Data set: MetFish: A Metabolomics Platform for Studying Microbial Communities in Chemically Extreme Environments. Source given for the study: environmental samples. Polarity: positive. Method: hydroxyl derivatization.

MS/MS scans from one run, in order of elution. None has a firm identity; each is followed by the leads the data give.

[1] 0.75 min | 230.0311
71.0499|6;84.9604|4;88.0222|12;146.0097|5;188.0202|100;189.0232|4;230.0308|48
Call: Tentative composition C9H12NO2S2+. (p = 0.53).
Peaks: 230.0308 precursor | 188.0202 C7H10NOS2+ loss of C2H2O | 146.0097 C5H8NS2+ loss of C4H4O2 | 88.0222 C3H6NS+ loss of C6H6O2S | 71.0499 C4H7O+ loss of C5H5NOS2
Structure candidates for C9H11NO2S2 [M+H]+, most likely first: CC(=O)C(C(C)=O)=C1SCC(=S)N1C (in silico) (13%) | something else (87%)

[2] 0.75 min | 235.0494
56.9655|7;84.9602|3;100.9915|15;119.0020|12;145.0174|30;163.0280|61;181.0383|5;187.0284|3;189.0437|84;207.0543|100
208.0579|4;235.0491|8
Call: Reads as metal adduct ion. (p = 0.90)

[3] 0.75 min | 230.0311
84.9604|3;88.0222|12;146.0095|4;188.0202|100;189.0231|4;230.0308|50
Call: Tentative composition C9H12NO2S2+. (p = 0.53).
Peaks: 230.0308 precursor | 188.0202 C7H10NOS2+ loss of C2H2O | 88.0222 C3H6NS+ loss of C6H6O2S
Structure candidates for C9H11NO2S2 [M+H]+, most likely first: CC(=O)C(C(C)=O)=C1SCC(=S)N1C (in silico) (13%) | something else (87%)

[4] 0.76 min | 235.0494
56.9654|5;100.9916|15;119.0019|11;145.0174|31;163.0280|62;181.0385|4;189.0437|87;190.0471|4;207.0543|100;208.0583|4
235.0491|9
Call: Reads as metal adduct ion. (p = 0.90)

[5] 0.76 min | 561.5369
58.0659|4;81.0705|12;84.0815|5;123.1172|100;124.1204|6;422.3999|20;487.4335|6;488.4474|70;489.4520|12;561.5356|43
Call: Tentative composition C36H69N2O2+. (p = 0.51).
Peaks: 561.5356 precursor | 488.4474 C32H58NO2+ loss of C4H11N | 123.1172 C9H15+ | 84.0815 C5H10N+ | 81.0705 C6H9+

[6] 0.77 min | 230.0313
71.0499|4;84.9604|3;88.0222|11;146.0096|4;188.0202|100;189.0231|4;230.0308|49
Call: Tentative composition C9H12NO2S2+. (p = 0.53).
Peaks: 230.0308 precursor | 188.0202 C7H10NOS2+ loss of C2H2O | 146.0096 C5H8NS2+ loss of C4H4O2 | 88.0222 C3H6NS+ loss of C6H6O2S | 71.0499 C4H7O+ loss of C5H5NOS2
Structure candidates for C9H11NO2S2 [M+H]+, most likely first: CC(=O)C(C(C)=O)=C1SCC(=S)N1C (in silico) (13%) | something else (87%)

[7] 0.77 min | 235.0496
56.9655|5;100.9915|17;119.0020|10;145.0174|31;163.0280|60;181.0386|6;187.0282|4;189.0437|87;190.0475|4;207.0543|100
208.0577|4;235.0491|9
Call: Reads as metal adduct ion. (p = 0.90)

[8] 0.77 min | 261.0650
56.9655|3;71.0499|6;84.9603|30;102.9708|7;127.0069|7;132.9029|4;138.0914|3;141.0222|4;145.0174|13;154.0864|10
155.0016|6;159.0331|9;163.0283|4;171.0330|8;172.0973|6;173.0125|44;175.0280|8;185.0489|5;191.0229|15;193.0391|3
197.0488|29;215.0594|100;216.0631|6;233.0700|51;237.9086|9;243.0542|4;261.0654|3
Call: Reads as metal adduct ion. (p = 0.62)

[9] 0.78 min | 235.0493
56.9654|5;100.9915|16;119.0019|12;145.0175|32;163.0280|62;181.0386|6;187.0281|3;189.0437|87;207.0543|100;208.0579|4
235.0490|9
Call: Reads as metal adduct ion. (p = 0.90)

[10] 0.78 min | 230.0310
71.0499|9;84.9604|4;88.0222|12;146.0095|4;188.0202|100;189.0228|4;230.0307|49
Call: Tentative composition C9H12NO2S2+. (p = 0.53).
Peaks: 230.0307 precursor | 188.0202 C7H10NOS2+ loss of C2H2O | 146.0095 C5H8NS2+ loss of C4H4O2 | 88.0222 C3H6NS+ loss of C6H6O2S | 71.0499 C4H7O+ loss of C5H5NOS2
Structure candidates for C9H11NO2S2 [M+H]+, most likely first: CC(=O)C(C(C)=O)=C1SCC(=S)N1C (in silico) (13%) | something else (87%)

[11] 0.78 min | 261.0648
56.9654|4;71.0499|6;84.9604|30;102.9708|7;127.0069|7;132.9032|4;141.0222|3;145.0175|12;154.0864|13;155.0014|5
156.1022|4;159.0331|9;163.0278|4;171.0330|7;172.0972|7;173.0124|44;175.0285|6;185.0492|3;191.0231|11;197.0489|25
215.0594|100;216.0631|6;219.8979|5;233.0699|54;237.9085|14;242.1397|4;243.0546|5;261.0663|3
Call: Reads as metal adduct ion. (p = 0.62)

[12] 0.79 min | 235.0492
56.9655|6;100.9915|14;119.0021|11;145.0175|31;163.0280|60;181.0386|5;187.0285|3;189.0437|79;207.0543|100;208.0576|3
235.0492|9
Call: Reads as metal adduct ion. (p = 0.90)

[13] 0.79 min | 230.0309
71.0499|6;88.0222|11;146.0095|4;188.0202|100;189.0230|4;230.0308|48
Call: Tentative composition C9H12NO2S2+. (p = 0.53).
Peaks: 230.0308 precursor | 188.0202 C7H10NOS2+ loss of C2H2O | 88.0222 C3H6NS+ loss of C6H6O2S | 71.0499 C4H7O+ loss of C5H5NOS2
Structure candidates for C9H11NO2S2 [M+H]+, most likely first: CC(=O)C(C(C)=O)=C1SCC(=S)N1C (in silico) (13%) | something else (87%)

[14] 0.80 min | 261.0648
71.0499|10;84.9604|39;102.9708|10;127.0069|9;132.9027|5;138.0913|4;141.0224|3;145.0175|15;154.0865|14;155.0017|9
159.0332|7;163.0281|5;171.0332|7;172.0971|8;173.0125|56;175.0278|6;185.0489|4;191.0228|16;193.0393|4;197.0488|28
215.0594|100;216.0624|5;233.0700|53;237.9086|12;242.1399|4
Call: Reads as metal adduct ion. (p = 0.62)

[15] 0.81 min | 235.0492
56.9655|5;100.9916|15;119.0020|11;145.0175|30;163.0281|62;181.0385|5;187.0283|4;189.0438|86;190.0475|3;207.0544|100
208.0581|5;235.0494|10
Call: Reads as metal adduct ion. (p = 0.90)

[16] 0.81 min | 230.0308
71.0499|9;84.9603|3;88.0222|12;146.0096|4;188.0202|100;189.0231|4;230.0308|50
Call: Tentative composition C9H12NO2S2+. (p = 0.53).
Peaks: 230.0308 precursor | 188.0202 C7H10NOS2+ loss of C2H2O | 88.0222 C3H6NS+ loss of C6H6O2S | 71.0499 C4H7O+ loss of C5H5NOS2
Structure candidates for C9H11NO2S2 [M+H]+, most likely first: CC(=O)C(C(C)=O)=C1SCC(=S)N1C (in silico) (13%) | something else (87%)
